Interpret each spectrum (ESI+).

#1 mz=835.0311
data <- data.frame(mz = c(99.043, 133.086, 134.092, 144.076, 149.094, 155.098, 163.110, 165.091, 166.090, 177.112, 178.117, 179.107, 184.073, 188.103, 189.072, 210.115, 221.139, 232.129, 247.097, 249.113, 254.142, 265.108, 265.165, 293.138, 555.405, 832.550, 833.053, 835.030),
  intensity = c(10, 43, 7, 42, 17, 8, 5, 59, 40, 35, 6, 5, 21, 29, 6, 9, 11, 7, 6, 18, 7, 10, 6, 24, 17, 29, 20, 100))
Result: Low-mass fragments fit 144.076 C5H10N3O2+, 133.086 C6H13O3+. Commonly read as 133.086 (polyethylene glycol unit), though other structures fit. No formula scored well. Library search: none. Elutes at 686 s.

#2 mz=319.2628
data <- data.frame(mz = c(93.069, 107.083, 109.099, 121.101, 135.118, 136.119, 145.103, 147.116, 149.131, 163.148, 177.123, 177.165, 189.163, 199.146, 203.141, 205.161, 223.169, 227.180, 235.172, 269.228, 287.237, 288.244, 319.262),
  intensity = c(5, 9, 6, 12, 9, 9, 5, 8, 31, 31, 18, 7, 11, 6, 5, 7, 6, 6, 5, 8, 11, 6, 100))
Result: The ion is C21H35O2+. Elutes at 634 s.

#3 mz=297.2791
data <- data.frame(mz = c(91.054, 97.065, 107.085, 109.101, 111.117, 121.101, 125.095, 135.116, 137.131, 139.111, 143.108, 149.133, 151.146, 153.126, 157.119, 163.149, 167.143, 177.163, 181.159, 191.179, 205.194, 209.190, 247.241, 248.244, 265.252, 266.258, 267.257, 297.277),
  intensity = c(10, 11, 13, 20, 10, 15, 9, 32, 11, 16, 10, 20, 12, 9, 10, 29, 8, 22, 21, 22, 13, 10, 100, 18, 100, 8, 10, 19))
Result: Ion C19H37O2+, likely [M+H]+ of C19H36O2; structure open. Elutes at 669 s.
Peak formulas, by exact mass: m/z 297.277 precursor; m/z 265.252 C18H33O+; m/z 247.241 C18H31+; m/z 209.190 C14H25O+; m/z 181.159 C12H21O+; m/z 167.143 C11H19O+; m/z 163.149 C12H19+; m/z 149.133 C11H17+; m/z 139.111 C9H15O+; m/z 137.131 C10H17+; m/z 135.116 C10H15+; m/z 125.095 C8H13O+; m/z 121.101 C9H13+; m/z 111.117 C8H15+; m/z 109.101 C8H13+; m/z 107.085 C8H11+; m/z 97.065 C6H9O+; m/z 91.054 C7H7+

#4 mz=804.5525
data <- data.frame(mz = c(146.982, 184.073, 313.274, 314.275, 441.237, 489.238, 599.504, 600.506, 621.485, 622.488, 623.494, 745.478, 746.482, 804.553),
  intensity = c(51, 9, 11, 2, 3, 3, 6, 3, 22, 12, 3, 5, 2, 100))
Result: Ion C44H80NNaO8P+, likely [M+Na]+ of C44H80NO8P; structure open. Class: Glycerophospholipids. Elutes at 652 s.
Peak formulas, by exact mass: m/z 804.553 precursor; m/z 745.478 C41H71NaO8P+; m/z 599.504 C39H67O4+; m/z 489.238 C25H39NaO6P+; m/z 313.274 C19H37O3+; m/z 146.982 C2H5NaO4P+

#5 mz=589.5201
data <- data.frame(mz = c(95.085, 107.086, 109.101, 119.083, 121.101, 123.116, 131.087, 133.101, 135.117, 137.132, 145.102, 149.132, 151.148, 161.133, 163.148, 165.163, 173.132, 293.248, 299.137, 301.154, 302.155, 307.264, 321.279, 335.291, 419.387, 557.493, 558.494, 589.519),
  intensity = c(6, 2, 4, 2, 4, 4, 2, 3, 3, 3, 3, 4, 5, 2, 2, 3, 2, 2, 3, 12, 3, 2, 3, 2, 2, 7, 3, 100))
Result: Tentative composition C38H69O4+. Elutes at 657 s.
Peak formulas, by exact mass: m/z 589.519 precursor; m/z 557.493 C37H65O3+; m/z 419.387 C28H51O2+; m/z 321.279 C21H37O2+; m/z 307.264 C20H35O2+; m/z 293.248 C19H33O2+; m/z 173.132 C13H17+; m/z 165.163 C12H21+; m/z 163.148 C12H19+; m/z 161.133 C12H17+; m/z 151.148 C11H19+; m/z 149.132 C11H17+; m/z 137.132 C10H17+; m/z 135.117 C10H15+; m/z 133.101 C10H13+; m/z 123.116 C9H15+; m/z 121.101 C9H13+; m/z 109.101 C8H13+; m/z 107.086 C8H11+; m/z 95.085 C7H11+

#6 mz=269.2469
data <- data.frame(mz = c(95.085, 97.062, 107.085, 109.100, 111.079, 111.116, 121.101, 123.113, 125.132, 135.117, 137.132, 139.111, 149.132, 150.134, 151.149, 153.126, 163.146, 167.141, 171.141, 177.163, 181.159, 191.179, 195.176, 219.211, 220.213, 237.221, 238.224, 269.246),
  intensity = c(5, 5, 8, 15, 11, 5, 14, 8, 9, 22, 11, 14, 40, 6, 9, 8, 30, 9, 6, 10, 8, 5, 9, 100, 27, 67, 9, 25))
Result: Precursor loses CH4O to 237.221. Formula candidates: C17H33O2+, score 0.50. The first would be C17H32O2 as [M+H]+. Under C17H33O2+: fragment formulas: 237.221 C16H29O+, 219.211 C16H27+, 191.179 C14H23+, 181.159 C12H21O+, 153.126 C10H17O+, 139.111 C9H15O+, 137.132 C10H17+, 135.117 C10H15+, 125.132 C9H17+, 121.101 C9H13+, 111.116 C8H15+, 107.085 C8H11+, 95.085 C7H11+. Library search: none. Elutes at 640 s.

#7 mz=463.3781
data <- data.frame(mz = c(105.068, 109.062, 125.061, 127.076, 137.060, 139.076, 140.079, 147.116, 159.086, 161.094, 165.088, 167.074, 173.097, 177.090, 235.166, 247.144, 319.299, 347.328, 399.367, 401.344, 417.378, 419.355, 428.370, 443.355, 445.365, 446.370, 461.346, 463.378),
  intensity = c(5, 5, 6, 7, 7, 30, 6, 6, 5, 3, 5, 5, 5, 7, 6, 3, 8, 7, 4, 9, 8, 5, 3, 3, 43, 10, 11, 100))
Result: Tentative composition C29H51O4+. Elutes at 686 s.
Peak formulas, by exact mass: m/z 463.378 precursor; m/z 445.365 C29H49O3+; m/z 319.299 C22H39O+; m/z 177.090 C11H13O2+; m/z 173.097 C12H13O+; m/z 147.116 C11H15+; m/z 139.076 C8H11O2+; m/z 137.060 C8H9O2+; m/z 127.076 C7H11O2+

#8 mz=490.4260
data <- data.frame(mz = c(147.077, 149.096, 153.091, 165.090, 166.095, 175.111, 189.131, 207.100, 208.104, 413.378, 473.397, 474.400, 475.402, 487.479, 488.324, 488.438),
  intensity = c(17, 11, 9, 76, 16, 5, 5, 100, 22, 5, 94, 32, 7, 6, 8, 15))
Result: Likely alpha-TOCHOPHERYL ACETATE, CC(=O)Oc1c(C)c(C)c2c(c1C)CCC(C)(CCCC(C)CCCC(C)CCCC(C)C)O2 or a close isomer (C31H52O3, [M+NH4]+). Elutes at 632 s.
Peak formulas, by exact mass: m/z 473.397 C31H53O3+; m/z 413.378 C29H49O+; m/z 207.100 C12H15O3+; m/z 175.111 C12H15O+; m/z 165.090 C10H13O2+; m/z 153.091 C9H13O2+; m/z 149.096 C10H13O+
Chance of each structure for C31H52O3 [M+NH4]+: alpha-TOCHOPHERYL ACETATE, CC(=O)Oc1c(C)c(C)c2c(c1C)CCC(C)(CCCC(C)CCCC(C)CCCC(C)C)O2 78%; other 22%

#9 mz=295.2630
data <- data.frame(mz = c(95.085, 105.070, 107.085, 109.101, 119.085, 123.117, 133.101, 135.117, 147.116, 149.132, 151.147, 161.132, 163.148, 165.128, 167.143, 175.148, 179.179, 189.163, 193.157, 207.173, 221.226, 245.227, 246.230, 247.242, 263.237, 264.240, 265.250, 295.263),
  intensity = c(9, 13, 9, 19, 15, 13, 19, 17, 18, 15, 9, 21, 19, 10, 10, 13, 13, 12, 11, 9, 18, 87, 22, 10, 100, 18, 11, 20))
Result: Ion C19H35O2+, likely [M+H]+ of C19H34O2; structure open. Elutes at 651 s.
Peak formulas, by exact mass: m/z 295.263 precursor; m/z 263.237 C18H31O+; m/z 247.242 C18H31+; m/z 245.227 C18H29+; m/z 221.226 C16H29+; m/z 207.173 C14H23O+; m/z 193.157 C13H21O+; m/z 179.179 C13H23+; m/z 167.143 C11H19O+; m/z 165.128 C11H17O+; m/z 163.148 C12H19+; m/z 161.132 C12H17+; m/z 151.147 C11H19+; m/z 149.132 C11H17+; m/z 147.116 C11H15+; m/z 135.117 C10H15+; m/z 133.101 C10H13+; m/z 123.117 C9H15+; m/z 119.085 C9H11+; m/z 109.101 C8H13+; m/z 107.085 C8H11+; m/z 105.070 C8H9+; m/z 95.085 C7H11+

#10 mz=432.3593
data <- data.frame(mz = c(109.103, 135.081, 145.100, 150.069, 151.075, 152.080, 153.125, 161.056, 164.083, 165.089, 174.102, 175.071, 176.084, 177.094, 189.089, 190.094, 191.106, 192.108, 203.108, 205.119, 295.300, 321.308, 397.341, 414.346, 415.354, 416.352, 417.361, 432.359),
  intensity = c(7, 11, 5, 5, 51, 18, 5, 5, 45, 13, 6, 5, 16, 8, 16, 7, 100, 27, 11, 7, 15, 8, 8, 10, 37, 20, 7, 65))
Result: Formula candidates: C26H46N3O2+, score 0.61; C24H51NO3P+, score 0.38. The first would be C26H45N3O2 as [M+H]+. Under C26H46N3O2+: assigned ions: 414.346 C26H44N3O+, 295.300 C20H39O+, 191.106 C12H15O2+, 174.102 C10H12N3+, 151.075 C9H11O2+, 145.100 C11H13+. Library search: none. Elutes at 676 s.

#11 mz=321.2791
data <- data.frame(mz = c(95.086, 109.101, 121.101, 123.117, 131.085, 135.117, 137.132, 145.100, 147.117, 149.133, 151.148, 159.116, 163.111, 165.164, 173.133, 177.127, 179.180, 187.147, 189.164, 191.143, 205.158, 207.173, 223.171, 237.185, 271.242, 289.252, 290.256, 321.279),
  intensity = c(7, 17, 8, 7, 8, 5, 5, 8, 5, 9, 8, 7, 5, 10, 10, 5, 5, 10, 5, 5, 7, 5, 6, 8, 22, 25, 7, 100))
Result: Ion C21H37O2+, likely [M+H]+ of C21H36O2; structure open. Elutes at 665 s.
Peak formulas, by exact mass: m/z 321.279 precursor; m/z 289.252 C20H33O+; m/z 271.242 C20H31+; m/z 237.185 C15H25O2+; m/z 205.158 C14H21O+; m/z 191.143 C13H19O+; m/z 189.164 C14H21+; m/z 179.180 C13H23+; m/z 177.127 C12H17O+; m/z 173.133 C13H17+; m/z 165.164 C12H21+; m/z 163.111 C11H15O+; m/z 159.116 C12H15+; m/z 151.148 C11H19+; m/z 149.133 C11H17+; m/z 147.117 C11H15+; m/z 137.132 C10H17+; m/z 135.117 C10H15+; m/z 131.085 C10H11+; m/z 123.117 C9H15+; m/z 121.101 C9H13+; m/z 109.101 C8H13+; m/z 95.086 C7H11+

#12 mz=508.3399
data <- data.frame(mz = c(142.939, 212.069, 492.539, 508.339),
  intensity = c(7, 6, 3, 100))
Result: Tentative composition C30H47NNaO4+. Another ion of the same compound would help confirm this. Elutes at 668 s.

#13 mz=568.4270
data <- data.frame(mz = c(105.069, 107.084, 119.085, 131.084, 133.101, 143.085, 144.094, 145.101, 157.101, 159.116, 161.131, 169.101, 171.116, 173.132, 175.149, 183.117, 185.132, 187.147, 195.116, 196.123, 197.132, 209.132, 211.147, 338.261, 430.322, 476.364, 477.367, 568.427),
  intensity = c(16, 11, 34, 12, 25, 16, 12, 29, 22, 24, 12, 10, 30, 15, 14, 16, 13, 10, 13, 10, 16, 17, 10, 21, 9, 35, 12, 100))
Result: Low-mass fragments fit 173.132 C13H17+, 171.116 C13H15+, 169.101 C13H13+, 159.116 C12H15+, 157.101 C12H13+, 145.101 C11H13+, 143.085 C11H11+, 133.101 C10H13+, 119.085 C9H11+, 105.069 C8H9+. No formula scored well. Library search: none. Elutes at 666 s.

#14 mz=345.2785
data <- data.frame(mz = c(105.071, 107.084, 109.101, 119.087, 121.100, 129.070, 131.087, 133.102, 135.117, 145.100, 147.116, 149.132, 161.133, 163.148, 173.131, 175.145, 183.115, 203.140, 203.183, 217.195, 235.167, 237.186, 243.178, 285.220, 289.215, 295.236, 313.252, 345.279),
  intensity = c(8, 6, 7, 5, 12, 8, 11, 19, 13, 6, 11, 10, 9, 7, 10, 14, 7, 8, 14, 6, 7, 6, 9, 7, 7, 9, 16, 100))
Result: Tentative composition C23H37O2+. Elutes at 647 s.
Peak formulas, by exact mass: m/z 345.279 precursor; m/z 313.252 C22H33O+; m/z 289.215 C19H29O2+; m/z 285.220 C20H29O+; m/z 237.186 C15H25O2+; m/z 217.195 C16H25+; m/z 163.148 C12H19+; m/z 161.133 C12H17+; m/z 149.132 C11H17+; m/z 147.116 C11H15+; m/z 135.117 C10H15+; m/z 133.102 C10H13+; m/z 129.070 C10H9+; m/z 121.100 C9H13+; m/z 109.101 C8H13+

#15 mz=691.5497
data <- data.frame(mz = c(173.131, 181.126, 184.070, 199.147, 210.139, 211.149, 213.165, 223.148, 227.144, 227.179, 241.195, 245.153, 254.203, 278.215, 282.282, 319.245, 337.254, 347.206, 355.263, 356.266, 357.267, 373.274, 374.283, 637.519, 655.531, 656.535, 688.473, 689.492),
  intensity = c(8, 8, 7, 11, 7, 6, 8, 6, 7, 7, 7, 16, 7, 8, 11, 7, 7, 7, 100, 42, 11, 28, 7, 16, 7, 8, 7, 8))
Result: Ion C42H75O7+, likely [M+H]+ of C42H74O7; structure open. Elutes at 652 s.
Peak formulas, by exact mass: m/z 655.531 C42H71O5+; m/z 637.519 C42H69O4+; m/z 373.274 C24H37O3+; m/z 355.263 C24H35O2+; m/z 347.206 C17H31O7+; m/z 337.254 C24H33O+; m/z 245.153 C16H21O2+; m/z 241.195 C18H25+; m/z 227.179 C17H23+; m/z 223.148 C17H19+
Chance of each structure for C42H74O7 [M+H]+: CCCCCCC(O)CCCCCCCCCCC(=O)OC1CCC2(C)C(C1)CC(O)C1C2CC(O)C2(C)C(C(C)CCC(=O)O)CCC12 (in silico) 13%; CC(CCC(=O)OCCCCCCCCCCCCCCCCCC(=O)O)C1CCC2C3C(O)CC4CC(O)CCC4(C)C3CC(O)C12C (in silico) 6%; other 81%

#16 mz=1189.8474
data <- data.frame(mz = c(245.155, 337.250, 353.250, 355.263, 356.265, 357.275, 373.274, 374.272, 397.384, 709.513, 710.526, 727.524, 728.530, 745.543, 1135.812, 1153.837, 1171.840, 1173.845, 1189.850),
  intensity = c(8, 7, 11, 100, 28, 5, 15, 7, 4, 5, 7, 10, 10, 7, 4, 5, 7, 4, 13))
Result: Tentative composition C72H117O13+. Elutes at 656 s.
Peak formulas, by exact mass: m/z 1189.850 precursor; m/z 1171.840 C72H115O12+; m/z 1135.812 C72H111O10+; m/z 397.384 C29H49+; m/z 373.274 C24H37O3+; m/z 355.263 C24H35O2+; m/z 337.250 C24H33O+
Chance of each structure for C72H116O13 [M+H]+: CC(CCC(=O)OC1CCC2(C)C(C1)CC(OC(=O)CCC(C)C1CCC3C4C(O)CC5CC(O)CCC5(C)C4CC(O)C13C)C1C2CC(O)C2(C)C(C(C)CCC(=O)O)CCC12)C1CCC2C3C(O)CC4CC(O)CCC4(C)C3CC(O)C12C 27%; other 73%

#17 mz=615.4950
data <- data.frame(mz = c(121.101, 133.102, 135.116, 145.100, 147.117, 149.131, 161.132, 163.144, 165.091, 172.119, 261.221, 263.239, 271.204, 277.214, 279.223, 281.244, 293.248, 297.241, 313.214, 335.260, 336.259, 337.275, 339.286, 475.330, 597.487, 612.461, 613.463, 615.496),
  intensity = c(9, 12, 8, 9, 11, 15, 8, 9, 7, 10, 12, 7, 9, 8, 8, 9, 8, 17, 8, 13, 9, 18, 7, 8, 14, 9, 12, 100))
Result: Tentative composition C39H67O5+. A better scan would help confirm this. Elutes at 681 s.

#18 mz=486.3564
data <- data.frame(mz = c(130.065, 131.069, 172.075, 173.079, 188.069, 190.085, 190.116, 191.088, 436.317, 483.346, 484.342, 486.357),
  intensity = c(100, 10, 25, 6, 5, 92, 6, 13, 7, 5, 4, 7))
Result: Tentative composition C30H48NO4+. Elutes at 668 s.
Peak formulas, by exact mass: m/z 486.357 precursor; m/z 190.085 C11H12NO2+; m/z 188.069 C11H10NO2+; m/z 172.075 C11H10NO+; m/z 130.065 C9H8N+

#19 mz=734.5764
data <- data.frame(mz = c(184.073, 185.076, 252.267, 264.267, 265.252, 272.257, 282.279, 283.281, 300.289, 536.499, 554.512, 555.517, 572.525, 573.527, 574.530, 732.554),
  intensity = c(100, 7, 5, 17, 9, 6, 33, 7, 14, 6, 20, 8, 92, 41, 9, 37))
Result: Precursor loses C6H10O5 to 572.525, C6H12O6 to 554.512. No formula scored well. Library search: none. Elutes at 685 s.

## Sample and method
Sample origin: Homo sapiens
MS platform: maXis
Study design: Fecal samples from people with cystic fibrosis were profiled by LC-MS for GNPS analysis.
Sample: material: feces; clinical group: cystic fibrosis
Data set: CF Fecal study
MassIVE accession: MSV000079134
